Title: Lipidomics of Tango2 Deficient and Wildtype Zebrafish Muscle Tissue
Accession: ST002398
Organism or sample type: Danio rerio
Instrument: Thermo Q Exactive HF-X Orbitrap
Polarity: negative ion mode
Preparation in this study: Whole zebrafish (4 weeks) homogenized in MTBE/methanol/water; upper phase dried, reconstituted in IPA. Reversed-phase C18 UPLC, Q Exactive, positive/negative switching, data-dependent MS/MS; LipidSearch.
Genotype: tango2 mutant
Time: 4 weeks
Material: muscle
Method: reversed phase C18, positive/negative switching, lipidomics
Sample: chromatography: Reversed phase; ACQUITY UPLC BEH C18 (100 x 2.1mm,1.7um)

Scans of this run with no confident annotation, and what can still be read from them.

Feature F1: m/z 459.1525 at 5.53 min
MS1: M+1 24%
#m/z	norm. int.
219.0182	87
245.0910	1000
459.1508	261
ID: Ranked ion formulas (unconfirmed): C21H23N4O8- 0.21. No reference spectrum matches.

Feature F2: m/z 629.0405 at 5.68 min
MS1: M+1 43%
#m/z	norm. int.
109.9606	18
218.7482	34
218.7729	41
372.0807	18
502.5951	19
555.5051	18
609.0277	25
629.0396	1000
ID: Likely inorganic or metal-containing ion.

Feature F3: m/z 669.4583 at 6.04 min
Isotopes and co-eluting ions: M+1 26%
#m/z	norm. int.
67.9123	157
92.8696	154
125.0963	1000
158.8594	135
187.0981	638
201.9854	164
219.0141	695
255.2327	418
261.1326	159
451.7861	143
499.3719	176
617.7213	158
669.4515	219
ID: Ion formula C37H65O10-; adduct and structure open. This scan alone may not settle the call.

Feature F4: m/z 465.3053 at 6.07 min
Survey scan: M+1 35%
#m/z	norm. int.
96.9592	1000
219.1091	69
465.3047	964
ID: Ion formula C27H45O4S-; adduct and structure open.

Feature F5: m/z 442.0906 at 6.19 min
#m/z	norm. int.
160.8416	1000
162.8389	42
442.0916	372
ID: Likely inorganic or metal-containing ion. This scan alone may not settle the call.

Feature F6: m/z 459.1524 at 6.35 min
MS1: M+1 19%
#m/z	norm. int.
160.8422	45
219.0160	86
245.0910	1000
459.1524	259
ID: Ranked ion formulas (unconfirmed): C21H23N4O8- 0.42. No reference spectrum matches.

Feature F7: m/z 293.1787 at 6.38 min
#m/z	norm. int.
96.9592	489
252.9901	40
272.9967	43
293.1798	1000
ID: Likely formula C14H30O4S ([M-H]-, ion C14H29O4S-).

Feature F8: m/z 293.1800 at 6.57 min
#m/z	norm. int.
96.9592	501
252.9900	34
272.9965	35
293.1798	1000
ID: Likely formula C14H30O4S ([M-H]-, ion C14H29O4S-).

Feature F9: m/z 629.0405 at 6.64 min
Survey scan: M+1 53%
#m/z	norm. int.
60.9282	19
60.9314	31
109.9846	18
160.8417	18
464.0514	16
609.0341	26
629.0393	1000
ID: Likely inorganic or metal-containing ion.

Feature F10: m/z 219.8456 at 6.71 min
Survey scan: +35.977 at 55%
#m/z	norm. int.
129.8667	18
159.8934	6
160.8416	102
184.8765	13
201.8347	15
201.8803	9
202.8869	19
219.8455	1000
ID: Likely inorganic or metal-containing ion.

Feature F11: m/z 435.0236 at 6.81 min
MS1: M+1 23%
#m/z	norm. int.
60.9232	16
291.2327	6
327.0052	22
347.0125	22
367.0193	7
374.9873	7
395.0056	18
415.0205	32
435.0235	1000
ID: Likely inorganic or metal-containing ion. This scan alone may not settle the call.

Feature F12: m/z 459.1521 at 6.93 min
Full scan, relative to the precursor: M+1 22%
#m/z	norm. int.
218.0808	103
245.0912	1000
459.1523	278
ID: Ranked ion formulas (unconfirmed): C21H23N4O8- 0.13. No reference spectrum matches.

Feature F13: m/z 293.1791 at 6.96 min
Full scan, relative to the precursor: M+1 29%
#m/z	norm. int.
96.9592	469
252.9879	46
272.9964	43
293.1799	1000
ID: Likely formula C14H30O4S ([M-H]-, ion C14H29O4S-).

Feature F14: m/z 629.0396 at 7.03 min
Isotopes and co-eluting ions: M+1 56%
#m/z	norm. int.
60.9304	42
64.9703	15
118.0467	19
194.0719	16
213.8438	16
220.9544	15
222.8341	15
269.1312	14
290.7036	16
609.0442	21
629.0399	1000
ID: Likely inorganic or metal-containing ion.

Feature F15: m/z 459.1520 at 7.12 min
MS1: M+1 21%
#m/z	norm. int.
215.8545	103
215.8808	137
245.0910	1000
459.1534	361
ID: Ranked ion formulas (unconfirmed): C21H23N4O8- 0.13. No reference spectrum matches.

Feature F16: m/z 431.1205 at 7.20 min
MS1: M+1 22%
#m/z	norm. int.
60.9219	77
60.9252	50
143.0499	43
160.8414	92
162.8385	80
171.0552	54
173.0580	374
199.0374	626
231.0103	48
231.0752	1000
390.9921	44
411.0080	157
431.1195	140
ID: By mass alone: 173.0580 C6H9N2O4-. Ranked ion formulas (unconfirmed): C19H19N4O8- 0.10. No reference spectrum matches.

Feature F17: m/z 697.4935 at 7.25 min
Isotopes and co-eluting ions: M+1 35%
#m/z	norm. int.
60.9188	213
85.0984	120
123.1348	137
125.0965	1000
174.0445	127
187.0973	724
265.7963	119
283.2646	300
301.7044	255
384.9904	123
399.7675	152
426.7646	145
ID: Ion formula probably C39H69O10-. This scan alone may not settle the call.

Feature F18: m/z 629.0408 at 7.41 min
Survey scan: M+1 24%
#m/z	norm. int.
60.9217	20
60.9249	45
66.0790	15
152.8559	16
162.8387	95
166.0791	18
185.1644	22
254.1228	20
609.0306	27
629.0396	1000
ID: Likely inorganic or metal-containing ion. This scan alone may not settle the call.

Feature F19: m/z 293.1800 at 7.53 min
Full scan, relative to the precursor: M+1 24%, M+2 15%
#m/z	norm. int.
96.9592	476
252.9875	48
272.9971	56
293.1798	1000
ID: Likely formula C14H30O4S ([M-H]-, ion C14H29O4S-).
